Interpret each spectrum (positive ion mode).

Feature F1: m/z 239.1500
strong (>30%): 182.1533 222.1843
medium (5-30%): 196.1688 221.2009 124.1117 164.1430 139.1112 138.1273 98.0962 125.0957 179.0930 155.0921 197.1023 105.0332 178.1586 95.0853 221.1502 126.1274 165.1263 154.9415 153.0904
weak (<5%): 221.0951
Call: Best ion formula, uncertain: C10H23O6+. This spectrum alone may not be enough to confirm it. It comes off at 0.3 min.

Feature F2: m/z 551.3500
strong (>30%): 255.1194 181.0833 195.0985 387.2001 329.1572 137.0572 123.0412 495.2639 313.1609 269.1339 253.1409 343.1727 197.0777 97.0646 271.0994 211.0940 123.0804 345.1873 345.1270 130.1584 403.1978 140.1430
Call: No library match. Formula: undetermined. Low-mass fragments fit 140.1430 C9H18N+, 130.1584 C8H20N+. It comes off at 5.4 min.

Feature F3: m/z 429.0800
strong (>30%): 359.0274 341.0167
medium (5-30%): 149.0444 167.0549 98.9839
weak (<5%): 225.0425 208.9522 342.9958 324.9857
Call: Likely magnesium adduct ion: MgC18H19N3O6S+. It comes off at 0.3 min.

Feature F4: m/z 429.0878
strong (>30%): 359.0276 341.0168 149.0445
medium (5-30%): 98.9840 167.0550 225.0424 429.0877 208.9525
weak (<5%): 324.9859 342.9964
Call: Reads as siloxane background ion. It comes off at 3.8 min.

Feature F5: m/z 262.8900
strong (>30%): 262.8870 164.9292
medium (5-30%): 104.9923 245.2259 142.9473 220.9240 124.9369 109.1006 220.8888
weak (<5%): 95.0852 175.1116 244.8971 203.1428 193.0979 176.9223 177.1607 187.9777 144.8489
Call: Reads as inorganic or metal-containing ion. It comes off at 1.1 min.

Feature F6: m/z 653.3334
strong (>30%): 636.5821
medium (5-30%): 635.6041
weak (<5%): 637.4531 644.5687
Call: Best ion formula, uncertain: C28H54NaO15+. Another ion of the same compound would help confirm this. It comes off at 3.9 min.

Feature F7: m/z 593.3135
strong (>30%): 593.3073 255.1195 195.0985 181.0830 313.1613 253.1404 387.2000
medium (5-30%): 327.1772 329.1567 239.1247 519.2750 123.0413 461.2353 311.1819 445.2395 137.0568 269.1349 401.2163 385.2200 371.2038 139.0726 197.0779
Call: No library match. Ranked ion formulas (unconfirmed): C26H50NaO13+, score 0.10. It comes off at 5.2 min.

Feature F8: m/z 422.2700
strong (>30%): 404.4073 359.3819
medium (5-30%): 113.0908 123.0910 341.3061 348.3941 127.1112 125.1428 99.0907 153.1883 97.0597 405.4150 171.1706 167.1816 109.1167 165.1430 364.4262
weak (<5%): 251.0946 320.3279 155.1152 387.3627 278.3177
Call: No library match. Formula: undetermined. Low-mass fragments fit 123.0910 C7H11N2+, 99.0907 C5H11N2+. It comes off at 4.9 min.

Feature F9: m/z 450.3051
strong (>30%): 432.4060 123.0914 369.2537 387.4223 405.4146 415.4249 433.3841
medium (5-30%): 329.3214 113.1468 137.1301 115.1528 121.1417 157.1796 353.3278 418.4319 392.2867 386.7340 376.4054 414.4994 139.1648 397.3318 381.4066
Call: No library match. Formula: undetermined. Low-mass fragments fit 123.0914 C7H11N2+. It comes off at 5.3 min.

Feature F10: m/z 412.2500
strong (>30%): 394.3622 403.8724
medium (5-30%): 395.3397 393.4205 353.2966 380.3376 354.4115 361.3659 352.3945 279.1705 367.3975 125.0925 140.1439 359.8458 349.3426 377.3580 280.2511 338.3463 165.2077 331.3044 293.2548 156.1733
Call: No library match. Formula: undetermined. Low-mass fragments fit 156.1733 C10H22N+, 140.1439 C9H18N+. It comes off at 4.8 min.

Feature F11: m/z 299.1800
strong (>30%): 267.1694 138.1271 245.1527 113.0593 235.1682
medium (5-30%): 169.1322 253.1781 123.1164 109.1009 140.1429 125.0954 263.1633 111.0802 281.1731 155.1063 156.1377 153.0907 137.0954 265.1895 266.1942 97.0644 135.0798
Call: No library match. Formula: undetermined. Low-mass fragments fit 140.1429 C9H18N+, 138.1271 C9H16N+, 123.1164 C9H15+, 109.1009 C8H13+. It comes off at 5.3 min.

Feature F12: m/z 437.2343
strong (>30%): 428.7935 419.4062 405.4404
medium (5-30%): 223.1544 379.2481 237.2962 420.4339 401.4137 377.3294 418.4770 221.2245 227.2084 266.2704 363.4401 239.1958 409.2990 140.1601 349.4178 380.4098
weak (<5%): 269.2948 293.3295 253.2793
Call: Ion formula C18H38NaO10+; adduct and structure open. Another ion of the same compound would help confirm this. It comes off at 3.9 min.

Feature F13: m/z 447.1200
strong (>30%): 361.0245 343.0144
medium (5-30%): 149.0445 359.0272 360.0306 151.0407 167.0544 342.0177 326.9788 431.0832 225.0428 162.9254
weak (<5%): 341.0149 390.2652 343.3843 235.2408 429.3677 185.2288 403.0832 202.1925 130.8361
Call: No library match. Ranked ion formulas (unconfirmed): C21H23N2O7S+, score 0.18. It comes off at 2.4 min.

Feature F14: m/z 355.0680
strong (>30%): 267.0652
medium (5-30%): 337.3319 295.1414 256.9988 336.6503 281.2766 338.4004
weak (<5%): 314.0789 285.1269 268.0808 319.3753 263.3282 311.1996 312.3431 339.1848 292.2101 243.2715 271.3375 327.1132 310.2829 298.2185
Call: Reads as siloxane background ion. A better scan would help confirm this. It comes off at 2.3 min.

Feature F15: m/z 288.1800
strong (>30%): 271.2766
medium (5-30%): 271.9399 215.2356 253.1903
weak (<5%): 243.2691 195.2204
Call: Ion formula C14H26NO5+; adduct and structure open. A better scan would help confirm this. Much of the strong signal is not assigned to this ion. It comes off at 2.9 min.

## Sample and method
Sample origin: Homo sapiens
Instrument: LTQ Orbitrap Velos
Study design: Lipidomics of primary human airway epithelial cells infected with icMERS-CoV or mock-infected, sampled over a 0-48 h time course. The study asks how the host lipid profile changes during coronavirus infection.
Time: 24 h
Method: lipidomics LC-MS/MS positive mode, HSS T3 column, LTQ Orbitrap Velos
Material: primary human airway epithelial cells
Treatment: icMERS-CoV infection
Project: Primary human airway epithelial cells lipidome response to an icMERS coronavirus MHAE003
